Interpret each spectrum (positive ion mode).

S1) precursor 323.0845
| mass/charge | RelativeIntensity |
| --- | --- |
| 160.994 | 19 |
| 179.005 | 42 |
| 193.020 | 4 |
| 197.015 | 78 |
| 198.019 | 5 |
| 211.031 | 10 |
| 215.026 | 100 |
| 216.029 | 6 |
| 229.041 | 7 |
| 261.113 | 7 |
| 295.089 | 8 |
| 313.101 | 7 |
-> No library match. Tentative formulas, best first: C9H15N4O9+ (86% of fragment height); C12H16N2NaO7+ (86% of fragment height). Eluted at 4.5 min.

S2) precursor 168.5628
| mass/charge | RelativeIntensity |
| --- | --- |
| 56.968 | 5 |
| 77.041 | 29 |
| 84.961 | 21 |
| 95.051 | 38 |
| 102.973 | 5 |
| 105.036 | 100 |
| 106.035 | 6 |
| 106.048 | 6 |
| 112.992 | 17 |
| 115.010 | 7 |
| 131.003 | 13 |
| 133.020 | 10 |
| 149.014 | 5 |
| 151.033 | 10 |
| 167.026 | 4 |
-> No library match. Formula: undetermined. Eluted at 4.6 min.

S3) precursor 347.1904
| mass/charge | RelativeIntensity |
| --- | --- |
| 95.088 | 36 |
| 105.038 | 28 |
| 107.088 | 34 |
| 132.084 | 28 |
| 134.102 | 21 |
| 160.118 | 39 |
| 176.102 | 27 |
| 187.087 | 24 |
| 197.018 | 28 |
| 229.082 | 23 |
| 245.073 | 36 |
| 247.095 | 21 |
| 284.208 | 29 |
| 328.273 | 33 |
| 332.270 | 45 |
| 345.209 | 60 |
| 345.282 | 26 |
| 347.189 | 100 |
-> Best ion formula, uncertain: C20H27O5+. This scan alone may not settle the call. Eluted at 5.3 min.

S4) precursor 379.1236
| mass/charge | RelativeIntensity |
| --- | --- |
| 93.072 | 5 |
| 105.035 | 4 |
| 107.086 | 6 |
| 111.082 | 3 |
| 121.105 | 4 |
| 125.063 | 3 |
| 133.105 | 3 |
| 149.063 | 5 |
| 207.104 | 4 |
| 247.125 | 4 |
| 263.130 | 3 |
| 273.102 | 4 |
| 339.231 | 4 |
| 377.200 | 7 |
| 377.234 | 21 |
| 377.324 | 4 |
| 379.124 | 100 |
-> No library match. Formula: undetermined. Low-mass fragments fit 107.086 C8H11+, 93.072 C7H9+. Eluted at 5.6 min.

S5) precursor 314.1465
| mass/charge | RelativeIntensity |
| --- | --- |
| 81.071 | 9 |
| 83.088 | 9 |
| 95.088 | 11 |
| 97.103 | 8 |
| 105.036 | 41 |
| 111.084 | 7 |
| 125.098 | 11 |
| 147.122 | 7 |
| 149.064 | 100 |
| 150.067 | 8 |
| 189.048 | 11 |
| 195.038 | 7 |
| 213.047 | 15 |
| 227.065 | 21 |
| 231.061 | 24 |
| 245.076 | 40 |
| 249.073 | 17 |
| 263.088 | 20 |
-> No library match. Formula: undetermined. Low-mass fragments fit 97.103 C7H13+, 81.071 C6H9+. Eluted at 5.6 min.

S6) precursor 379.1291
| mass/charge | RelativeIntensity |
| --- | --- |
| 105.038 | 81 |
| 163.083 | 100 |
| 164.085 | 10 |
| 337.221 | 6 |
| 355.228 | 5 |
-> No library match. Tentative formulas, best first: C13H23N4O7S+ (75% of fragment height). Eluted at 6.6 min.

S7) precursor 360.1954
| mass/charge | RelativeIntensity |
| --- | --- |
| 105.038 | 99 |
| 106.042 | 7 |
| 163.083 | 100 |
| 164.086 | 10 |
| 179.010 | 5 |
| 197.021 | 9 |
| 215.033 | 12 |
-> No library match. Tentative formulas, best first: C16H30N3O4S+ (81% of fragment height). Eluted at 6.7 min.

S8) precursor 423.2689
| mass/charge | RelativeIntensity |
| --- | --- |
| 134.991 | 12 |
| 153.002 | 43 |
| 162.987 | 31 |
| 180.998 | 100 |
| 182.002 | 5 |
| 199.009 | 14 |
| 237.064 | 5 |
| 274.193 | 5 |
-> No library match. Tentative formulas, best first: C23H39N2O3S+ (83% of fragment height). Eluted at 7.4 min.

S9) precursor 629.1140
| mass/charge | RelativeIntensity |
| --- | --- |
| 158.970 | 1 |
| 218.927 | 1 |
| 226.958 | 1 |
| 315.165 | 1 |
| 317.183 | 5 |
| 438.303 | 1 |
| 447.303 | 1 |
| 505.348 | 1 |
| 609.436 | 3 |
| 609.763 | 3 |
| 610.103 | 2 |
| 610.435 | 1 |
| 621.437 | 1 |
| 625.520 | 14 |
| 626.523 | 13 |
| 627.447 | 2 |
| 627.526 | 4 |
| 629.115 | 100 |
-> Reads as inorganic or metal-containing ion. This scan alone may not settle the call. Confidence 0.78. Eluted at 10.6 min.

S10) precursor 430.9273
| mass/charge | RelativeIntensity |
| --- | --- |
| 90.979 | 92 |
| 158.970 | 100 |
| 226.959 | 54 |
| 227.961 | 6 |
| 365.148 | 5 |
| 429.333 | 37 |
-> Reads as inorganic or metal-containing ion. Confidence 0.80. Eluted at 11.0 min.

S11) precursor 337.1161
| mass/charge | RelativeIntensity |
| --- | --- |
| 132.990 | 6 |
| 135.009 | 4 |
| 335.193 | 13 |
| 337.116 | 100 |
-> Best ion formula, uncertain: C17H18N2NaO4+. Eluted at 11.2 min.

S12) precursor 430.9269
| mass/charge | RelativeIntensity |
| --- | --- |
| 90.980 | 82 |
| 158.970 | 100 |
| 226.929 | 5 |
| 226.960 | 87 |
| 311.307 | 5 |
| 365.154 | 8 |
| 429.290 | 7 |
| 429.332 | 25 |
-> Reads as inorganic or metal-containing ion. Confidence 0.80. Eluted at 11.4 min.

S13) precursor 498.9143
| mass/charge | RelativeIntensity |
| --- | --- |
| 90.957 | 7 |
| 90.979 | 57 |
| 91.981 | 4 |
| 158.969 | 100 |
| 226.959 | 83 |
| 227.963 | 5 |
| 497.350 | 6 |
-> Reads as inorganic or metal-containing ion. Confidence 0.80. Eluted at 11.7 min.

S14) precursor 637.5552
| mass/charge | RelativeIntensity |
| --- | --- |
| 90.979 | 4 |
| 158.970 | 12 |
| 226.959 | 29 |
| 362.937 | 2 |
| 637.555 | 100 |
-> Reads as inorganic or metal-containing ion. Confidence 0.80. Eluted at 12.0 min.

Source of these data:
Organism: Homo sapiens
MS platform: impact
Study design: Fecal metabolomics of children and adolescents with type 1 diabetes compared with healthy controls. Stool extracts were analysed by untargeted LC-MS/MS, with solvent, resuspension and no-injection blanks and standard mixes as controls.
Method: C18 reverse phase, positive ESI, Bruker Maxis Impact
Clinical group: type 1 diabetes
Material: feces
Extract: methanol-water (1:1)
Dataset: SEED Grants - - Fecal
